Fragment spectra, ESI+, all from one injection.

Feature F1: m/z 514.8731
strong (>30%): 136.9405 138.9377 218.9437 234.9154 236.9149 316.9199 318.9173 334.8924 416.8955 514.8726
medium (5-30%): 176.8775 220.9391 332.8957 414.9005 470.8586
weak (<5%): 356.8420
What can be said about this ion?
Reads as inorganic or metal-containing ion. Elutes at 0.4 min.

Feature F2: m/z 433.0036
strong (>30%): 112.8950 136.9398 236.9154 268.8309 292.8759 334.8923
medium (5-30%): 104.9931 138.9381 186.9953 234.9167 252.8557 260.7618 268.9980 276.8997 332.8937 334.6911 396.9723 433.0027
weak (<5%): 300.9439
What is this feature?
Reads as inorganic or metal-containing ion. Elutes at 0.4 min.

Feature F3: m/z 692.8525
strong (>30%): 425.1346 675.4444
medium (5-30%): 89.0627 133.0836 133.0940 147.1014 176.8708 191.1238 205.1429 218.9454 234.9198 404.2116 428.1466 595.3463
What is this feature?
Reads as inorganic or metal-containing ion. This scan alone may not settle the call. Elutes at 0.5 min.

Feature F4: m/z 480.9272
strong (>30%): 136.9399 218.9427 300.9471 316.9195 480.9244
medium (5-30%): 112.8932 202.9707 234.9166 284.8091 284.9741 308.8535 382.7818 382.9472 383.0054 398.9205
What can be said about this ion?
Reads as inorganic or metal-containing ion. Elutes at 0.4 min.

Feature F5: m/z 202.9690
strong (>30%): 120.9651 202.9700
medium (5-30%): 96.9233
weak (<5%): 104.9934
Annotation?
Likely salt cluster ion: C2H6O6PNa2+. Elutes at 0.4 min.

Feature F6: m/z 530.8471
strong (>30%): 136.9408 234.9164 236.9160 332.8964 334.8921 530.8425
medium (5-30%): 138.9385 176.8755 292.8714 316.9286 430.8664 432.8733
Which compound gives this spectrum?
Reads as inorganic or metal-containing ion. Elutes at 0.4 min.

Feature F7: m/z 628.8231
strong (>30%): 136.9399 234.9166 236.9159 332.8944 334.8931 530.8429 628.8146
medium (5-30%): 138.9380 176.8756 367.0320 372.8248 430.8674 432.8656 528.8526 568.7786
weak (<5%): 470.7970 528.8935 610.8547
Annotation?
Reads as inorganic or metal-containing ion. Elutes at 0.4 min.

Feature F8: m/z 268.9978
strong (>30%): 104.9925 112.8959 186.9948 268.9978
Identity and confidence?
Likely salt cluster ion: C6H9O6Na4+. Elutes at 0.4 min.

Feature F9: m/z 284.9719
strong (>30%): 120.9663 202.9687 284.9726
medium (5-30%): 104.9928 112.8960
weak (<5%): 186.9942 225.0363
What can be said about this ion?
Reads as inorganic or metal-containing ion. Elutes at 0.4 min.

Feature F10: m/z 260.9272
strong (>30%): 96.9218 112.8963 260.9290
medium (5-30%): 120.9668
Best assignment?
Reads as inorganic or metal-containing ion. Elutes at 0.4 min.

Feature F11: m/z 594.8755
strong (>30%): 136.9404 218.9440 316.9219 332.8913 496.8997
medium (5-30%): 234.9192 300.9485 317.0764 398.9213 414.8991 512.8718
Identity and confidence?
Reads as inorganic or metal-containing ion. Elutes at 0.5 min.

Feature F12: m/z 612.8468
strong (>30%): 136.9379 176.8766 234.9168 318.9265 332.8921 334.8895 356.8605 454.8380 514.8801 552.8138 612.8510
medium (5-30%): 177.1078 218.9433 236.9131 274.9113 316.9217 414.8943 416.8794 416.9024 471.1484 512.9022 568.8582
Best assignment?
Reads as inorganic or metal-containing ion. Elutes at 0.5 min.

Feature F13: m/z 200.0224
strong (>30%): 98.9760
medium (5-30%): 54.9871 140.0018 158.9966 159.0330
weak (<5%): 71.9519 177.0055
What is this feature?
Likely calcium adduct ion: CaC6H10NO4+. Elutes at 0.1 min.

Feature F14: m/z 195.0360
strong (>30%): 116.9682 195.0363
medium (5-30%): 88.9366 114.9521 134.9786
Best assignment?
Reads as inorganic or metal-containing ion. Elutes at 0.1 min.

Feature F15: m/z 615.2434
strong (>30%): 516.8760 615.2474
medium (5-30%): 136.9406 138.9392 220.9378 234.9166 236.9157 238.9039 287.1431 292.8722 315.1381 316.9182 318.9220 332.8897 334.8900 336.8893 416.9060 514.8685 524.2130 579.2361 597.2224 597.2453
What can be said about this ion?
The ion is C33H35N4O8+. This scan alone may not settle the call. Elutes at 0.4 min.

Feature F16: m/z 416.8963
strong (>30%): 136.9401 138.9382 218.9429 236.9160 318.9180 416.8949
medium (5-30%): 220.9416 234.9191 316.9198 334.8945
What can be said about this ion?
Reads as inorganic or metal-containing ion. Elutes at 0.4 min.

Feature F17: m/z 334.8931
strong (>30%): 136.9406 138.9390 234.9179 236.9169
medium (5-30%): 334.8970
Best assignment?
Reads as inorganic or metal-containing ion. Elutes at 0.4 min.

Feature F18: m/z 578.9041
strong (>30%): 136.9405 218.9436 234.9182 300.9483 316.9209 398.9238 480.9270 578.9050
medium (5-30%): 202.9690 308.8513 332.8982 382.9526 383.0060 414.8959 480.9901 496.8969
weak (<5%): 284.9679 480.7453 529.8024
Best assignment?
Reads as inorganic or metal-containing ion. Elutes at 0.4 min.

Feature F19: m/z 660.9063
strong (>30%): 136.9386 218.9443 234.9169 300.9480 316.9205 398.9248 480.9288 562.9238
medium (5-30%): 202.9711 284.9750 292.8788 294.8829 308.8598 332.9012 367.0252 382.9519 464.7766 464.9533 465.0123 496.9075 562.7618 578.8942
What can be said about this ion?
Reads as inorganic or metal-containing ion. Elutes at 0.5 min.

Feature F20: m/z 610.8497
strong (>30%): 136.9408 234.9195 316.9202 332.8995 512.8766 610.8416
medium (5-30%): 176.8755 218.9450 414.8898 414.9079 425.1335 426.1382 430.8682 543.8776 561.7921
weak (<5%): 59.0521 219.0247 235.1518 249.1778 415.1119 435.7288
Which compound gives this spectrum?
Reads as inorganic or metal-containing ion. Elutes at 0.5 min.

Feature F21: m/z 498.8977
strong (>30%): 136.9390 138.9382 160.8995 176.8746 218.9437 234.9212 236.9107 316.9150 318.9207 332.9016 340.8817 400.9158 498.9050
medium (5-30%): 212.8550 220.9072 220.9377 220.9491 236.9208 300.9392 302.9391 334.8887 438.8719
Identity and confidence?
Reads as inorganic or metal-containing ion. Elutes at 0.5 min.

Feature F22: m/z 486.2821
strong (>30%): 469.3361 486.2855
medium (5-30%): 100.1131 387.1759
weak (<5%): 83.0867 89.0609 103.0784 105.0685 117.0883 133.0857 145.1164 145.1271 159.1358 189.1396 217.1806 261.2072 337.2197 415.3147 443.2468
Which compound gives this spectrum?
By mass alone: 100.1131 C6H14N+, 89.0609 C4H9O2+, 83.0867 C6H11+. No confident formula. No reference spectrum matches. Elutes at 0.6 min.

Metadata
Source: Homo sapiens
Time: 3 months
Material: serum
Method: positive mode
Clinical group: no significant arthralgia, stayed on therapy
Treatment: aromatase inhibitor therapy
Data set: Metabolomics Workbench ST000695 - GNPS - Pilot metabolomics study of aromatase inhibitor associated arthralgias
